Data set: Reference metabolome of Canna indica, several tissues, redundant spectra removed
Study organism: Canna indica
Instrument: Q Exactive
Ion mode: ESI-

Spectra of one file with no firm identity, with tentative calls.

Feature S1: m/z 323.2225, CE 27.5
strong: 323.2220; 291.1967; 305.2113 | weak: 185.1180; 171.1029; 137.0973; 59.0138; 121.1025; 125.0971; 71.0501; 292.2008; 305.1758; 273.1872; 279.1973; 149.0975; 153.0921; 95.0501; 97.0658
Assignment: Neutral losses: CH4O to 291.1967. Fragments with one fitting formula: 171.1029 C9H15O3-, 149.0975 C10H13O-, 137.0973 C9H13O-, 125.0971 C8H13O-, 121.1025 C9H13-, 97.0658 C6H9O-, 95.0501 C6H7O-, 71.0501 C4H7O-, 59.0138 C2H3O2-. Formula: undetermined. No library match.

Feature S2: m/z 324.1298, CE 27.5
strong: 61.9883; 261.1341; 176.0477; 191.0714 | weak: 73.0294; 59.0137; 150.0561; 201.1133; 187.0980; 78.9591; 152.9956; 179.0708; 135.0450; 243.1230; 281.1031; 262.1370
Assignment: Tentative composition C12H22NO9-. Estimated probability 0.78.
Peaks: 59.0137 C2H3O2-; 73.0294 C3H5O2-; 135.0450 C8H7O2- (loss of C4H15NO7); 150.0561 C8H8NO2- (loss of C4H14O7); 176.0477 C10H8O3-•; 187.0980 C9H15O4- (loss of C3H7NO5); 191.0714 C11H11O3- (loss of CH11NO6); 201.1133 C10H17O4- (loss of C2H5NO5)

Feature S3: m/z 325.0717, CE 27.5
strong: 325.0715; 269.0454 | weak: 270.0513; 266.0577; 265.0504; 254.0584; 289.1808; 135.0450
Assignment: The ion is C18H13O6-.

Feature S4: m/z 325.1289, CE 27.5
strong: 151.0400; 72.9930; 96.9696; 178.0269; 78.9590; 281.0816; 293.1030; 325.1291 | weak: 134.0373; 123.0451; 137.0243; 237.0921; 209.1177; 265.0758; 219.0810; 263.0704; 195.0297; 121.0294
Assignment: C16H21O7-; most likely C16H22O7 as [M-H]-. No structure assigned. Estimated probability 0.87.
Peaks: 72.9930 C2HO3-; 121.0294 C7H5O2-; 123.0451 C7H7O2-; 134.0373 C8H6O2-•; 137.0243 C7H5O3- (loss of C9H16O4); 151.0400 C8H7O3- (loss of C8H14O4); 178.0269 C9H6O4-•; 195.0297 C9H7O5- (loss of C7H14O2); 325.1291 C16H21O7- (precursor)

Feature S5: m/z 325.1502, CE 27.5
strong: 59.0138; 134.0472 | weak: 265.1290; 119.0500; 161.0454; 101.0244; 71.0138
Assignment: C13H25O9-; most likely C11H22O7 as [M+CH3COO]-. No structure assigned. Estimated probability 0.83.
Peaks: 59.0138 C2H3O2-; 71.0138 C3H3O2-; 101.0244 C4H5O3-; 119.0500 C8H7O-; 161.0454 C6H9O5- (loss of C7H16O4)

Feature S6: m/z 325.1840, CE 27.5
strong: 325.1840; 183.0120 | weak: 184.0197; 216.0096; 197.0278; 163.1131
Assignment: Tentatively 4-dodecan-6-ylbenzenesulfonic acid, CCCCCCC(CCCCC)c1ccc(S(=O)(=O)O)cc1 or a related isomer (C18H30O3S, [M-H]-). Likely class: Benzene and substituted derivatives. Estimated probability 0.52.
Chance of each structure for C18H30O3S [M-H]-: 30% 4-dodecan-3-ylbenzenesulfonic acid, CCCCCCCCCC(CC)c1ccc(S(=O)(=O)O)cc1; 9% 4-dodecan-2-ylbenzenesulfonic acid, CCCCCCCCCCC(C)c1ccc(S(=O)(=O)O)cc1; 3% 4-dodecan-6-ylbenzenesulfonic acid, CCCCCCC(CCCCC)c1ccc(S(=O)(=O)O)cc1; 3% 4-(4,6,8-trimethylnonan-3-yl)benzenesulfonic acid, CCC(c1ccc(S(=O)(=O)O)cc1)C(C)CC(C)CC(C)C; 55% something else
Peaks: 163.1131 C11H15O- (loss of C7H14O2S); 183.0120 C8H7O3S- (loss of C10H22); 184.0197 C8H8O3S-•; 197.0278 C9H9O3S- (loss of C9H20); 325.1840 C18H29O3S- (precursor)

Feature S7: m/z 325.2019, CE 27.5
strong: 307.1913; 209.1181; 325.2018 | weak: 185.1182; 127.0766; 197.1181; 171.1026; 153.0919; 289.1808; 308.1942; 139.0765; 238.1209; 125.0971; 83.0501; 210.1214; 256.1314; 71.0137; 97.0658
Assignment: C18H29O5-; most likely C18H30O5 as [M-H]-. No structure assigned. Estimated probability 0.99.
Peaks: 71.0137 C3H3O2-; 83.0501 C5H7O-; 97.0658 C6H9O-; 125.0971 C8H13O-; 127.0766 C7H11O2- (loss of C11H18O3); 139.0765 C8H11O2- (loss of C10H18O3); 153.0919 C9H13O2- (loss of C9H16O3); 171.1026 C9H15O3- (loss of C9H14O2); 185.1182 C10H17O3- (loss of C8H12O2); 197.1181 C11H17O3- (loss of C7H12O2); 209.1181 C12H17O3- (loss of C6H12O2); 325.2018 C18H29O5- (precursor)

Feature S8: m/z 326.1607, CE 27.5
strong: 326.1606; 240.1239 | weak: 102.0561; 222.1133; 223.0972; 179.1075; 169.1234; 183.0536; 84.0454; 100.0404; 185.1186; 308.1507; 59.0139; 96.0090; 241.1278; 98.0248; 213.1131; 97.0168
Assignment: The ion is C16H24NO6-.

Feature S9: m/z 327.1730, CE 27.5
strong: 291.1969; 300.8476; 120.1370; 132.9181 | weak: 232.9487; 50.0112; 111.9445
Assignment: Tentative composition C18H28ClO3-. Some main peaks are unassigned, so the spectrum may be mixed.

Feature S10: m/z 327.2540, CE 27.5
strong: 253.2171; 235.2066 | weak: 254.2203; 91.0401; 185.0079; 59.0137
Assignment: The ion is C19H35O4-.

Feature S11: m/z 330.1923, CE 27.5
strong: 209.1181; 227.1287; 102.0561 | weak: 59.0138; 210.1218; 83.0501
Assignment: Tentative composition C16H28NO6-. Estimated probability 0.65.
Peaks: 59.0138 C2H3O2-; 83.0501 C5H7O-; 102.0561 C4H8NO2-; 209.1181 C12H17O3- (loss of C4H11NO3)

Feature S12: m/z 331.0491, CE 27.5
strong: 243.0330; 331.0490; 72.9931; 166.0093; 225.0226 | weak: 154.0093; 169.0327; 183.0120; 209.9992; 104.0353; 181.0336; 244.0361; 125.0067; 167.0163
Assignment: Fragments with one fitting formula: 104.0353 C3H6NO3-, 72.9931 C2HO3-. Formula: undetermined. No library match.

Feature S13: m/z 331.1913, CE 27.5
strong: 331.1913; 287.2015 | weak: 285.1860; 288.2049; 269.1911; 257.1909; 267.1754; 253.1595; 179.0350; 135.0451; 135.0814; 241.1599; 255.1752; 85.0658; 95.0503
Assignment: The ion is C20H27O4-.

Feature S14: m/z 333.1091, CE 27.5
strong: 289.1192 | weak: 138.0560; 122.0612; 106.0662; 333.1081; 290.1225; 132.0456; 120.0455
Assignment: C16H17N2O6-; most likely C16H18N2O6 as [M-H]-. No structure assigned.

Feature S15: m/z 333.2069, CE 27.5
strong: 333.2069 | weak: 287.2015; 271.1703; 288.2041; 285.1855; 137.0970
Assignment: The ion is C20H29O4-.

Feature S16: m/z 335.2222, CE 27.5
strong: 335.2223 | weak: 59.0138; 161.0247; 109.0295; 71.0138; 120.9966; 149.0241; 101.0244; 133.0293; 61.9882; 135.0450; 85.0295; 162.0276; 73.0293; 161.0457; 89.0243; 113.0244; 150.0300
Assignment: Tentative composition C20H31O4-. Estimated probability 0.71.
Peaks: 59.0138 C2H3O2-; 71.0138 C3H3O2-; 73.0293 C3H5O2-; 85.0295 C4H5O2-; 89.0243 C3H5O3-; 101.0244 C4H5O3-; 109.0295 C6H5O2-; 113.0244 C5H5O3-; 133.0293 C8H5O2-; 135.0450 C8H7O2-; 149.0241 C8H5O3- (loss of C12H26O); 161.0247 C9H5O3- (loss of C11H26O); 335.2223 C20H31O4- (precursor)

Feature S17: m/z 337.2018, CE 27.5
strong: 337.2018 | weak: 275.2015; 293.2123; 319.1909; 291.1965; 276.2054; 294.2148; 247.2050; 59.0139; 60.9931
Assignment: The ion is C19H29O5-.

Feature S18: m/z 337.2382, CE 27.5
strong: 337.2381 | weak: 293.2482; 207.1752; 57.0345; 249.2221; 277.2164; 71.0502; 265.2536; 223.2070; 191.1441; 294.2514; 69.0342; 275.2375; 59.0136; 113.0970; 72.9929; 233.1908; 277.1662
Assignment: The ion is C20H33O4-. Estimated probability 1.00.
Peaks: 57.0345 C3H5O-; 59.0136 C2H3O2-; 69.0342 C4H5O-; 71.0502 C4H7O-; 72.9929 C2HO3-; 113.0970 C7H13O-; 191.1441 C13H19O- (loss of C7H14O3); 207.1752 C14H23O- (loss of C6H10O3); 223.2070 C15H27O- (loss of C5H6O3); 337.2381 C20H33O4- (precursor)

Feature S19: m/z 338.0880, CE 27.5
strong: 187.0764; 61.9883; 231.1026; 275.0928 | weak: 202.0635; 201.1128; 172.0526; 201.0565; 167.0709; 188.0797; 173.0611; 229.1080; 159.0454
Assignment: Tentative composition C15H16NO8-. Estimated probability 0.57.
Peaks: 159.0454 C10H7O2- (loss of C5H9NO6); 173.0611 C11H9O2- (loss of C4H7NO6); 187.0764 C12H11O2- (loss of C3H5NO6); 201.0565 C12H9O3- (loss of C3H7NO5); 202.0635 C12H10O3-•; 231.1026 C14H15O3- (loss of CHNO5)

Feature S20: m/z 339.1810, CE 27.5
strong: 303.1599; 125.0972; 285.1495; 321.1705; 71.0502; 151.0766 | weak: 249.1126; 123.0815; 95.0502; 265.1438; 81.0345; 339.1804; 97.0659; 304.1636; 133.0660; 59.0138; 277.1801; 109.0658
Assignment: The ion is C18H27O6-.

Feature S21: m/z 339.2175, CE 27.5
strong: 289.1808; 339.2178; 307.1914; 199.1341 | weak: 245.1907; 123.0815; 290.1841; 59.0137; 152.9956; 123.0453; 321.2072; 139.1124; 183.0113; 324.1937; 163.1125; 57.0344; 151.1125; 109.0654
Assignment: C19H31O5-; most likely C19H32O5 as [M-H]-. No structure assigned.

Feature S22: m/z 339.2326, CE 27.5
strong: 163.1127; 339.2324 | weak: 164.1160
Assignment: Likely 2,2`-Methylenebis(6-tert-butyl-p-cresol), Cc1cc(Cc2cc(C)cc(C(C)(C)C)c2O)c(O)c(C(C)(C)C)c1 (C23H32O2, [M-H]-). Estimated probability 0.88.
Chance of each structure for C23H32O2 [M-H]-: 88% 2,2`-Methylenebis(6-tert-butyl-p-cresol), Cc1cc(Cc2cc(C)cc(C(C)(C)C)c2O)c(O)c(C(C)(C)C)c1; 12% something else
Peaks: 163.1127 C11H15O- (piece *c1cc(C)cc(C(C)(C)C)c1O); 339.2324 C23H31O2- (precursor)

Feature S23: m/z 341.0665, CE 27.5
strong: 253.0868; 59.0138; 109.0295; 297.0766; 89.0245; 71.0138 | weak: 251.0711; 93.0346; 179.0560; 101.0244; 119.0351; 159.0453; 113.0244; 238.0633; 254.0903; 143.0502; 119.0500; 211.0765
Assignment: C18H13O7-; most likely C18H14O7 as [M-H]-. No structure assigned. Estimated probability 0.99.
Peaks: 59.0138 C2H3O2-; 71.0138 C3H3O2-; 89.0245 C3H5O3-; 93.0346 C6H5O-; 101.0244 C4H5O3-; 109.0295 C6H5O2-; 113.0244 C5H5O3-; 119.0500 C8H7O-; 143.0502 C10H7O- (loss of C8H6O6); 159.0453 C10H7O2- (loss of C8H6O5); 211.0765 C14H11O2- (loss of C4H2O5)

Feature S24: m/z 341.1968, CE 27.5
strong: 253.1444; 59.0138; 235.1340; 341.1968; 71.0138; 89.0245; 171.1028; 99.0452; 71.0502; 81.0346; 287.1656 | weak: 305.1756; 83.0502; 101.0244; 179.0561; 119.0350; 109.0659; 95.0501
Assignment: C18H29O6-; most likely C18H30O6 as [M-H]-. No structure assigned. Estimated probability 0.99.
Peaks: 59.0138 C2H3O2-; 71.0138 C3H3O2-; 71.0502 C4H7O-; 81.0346 C5H5O-; 83.0502 C5H7O-; 89.0245 C3H5O3-; 95.0501 C6H7O-; 99.0452 C5H7O2-; 101.0244 C4H5O3-; 109.0659 C7H9O-; 119.0350 C4H7O4-; 171.1028 C9H15O3- (loss of C9H14O3); 179.0561 C6H11O6- (loss of C12H18); 235.1340 C14H19O3- (loss of C4H10O3); 287.1656 C18H23O3- (loss of 3 H2O); 341.1968 C18H29O6- (precursor)

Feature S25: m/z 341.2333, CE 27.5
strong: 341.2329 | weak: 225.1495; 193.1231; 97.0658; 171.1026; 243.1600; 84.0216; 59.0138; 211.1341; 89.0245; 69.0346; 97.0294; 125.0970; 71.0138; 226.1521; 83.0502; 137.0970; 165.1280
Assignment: A weak lead: FA 18:2;O3 methyl ester, C19H34O5, [M-H]-. Estimated probability 0.57.
Peaks: 59.0138 C2H3O2-; 69.0346 C4H5O-; 71.0138 C3H3O2-; 83.0502 C5H7O-; 89.0245 C3H5O3-; 97.0294 C5H5O2-; 97.0658 C6H9O-; 125.0970 C8H13O-; 137.0970 C9H13O-; 171.1026 C9H15O3- (loss of C10H18O2); 193.1231 C12H17O2- (loss of C7H16O3); 211.1341 C12H19O3- (loss of C7H14O2); 225.1495 C13H21O3- (loss of C6H12O2); 341.2329 C19H33O5- (precursor)
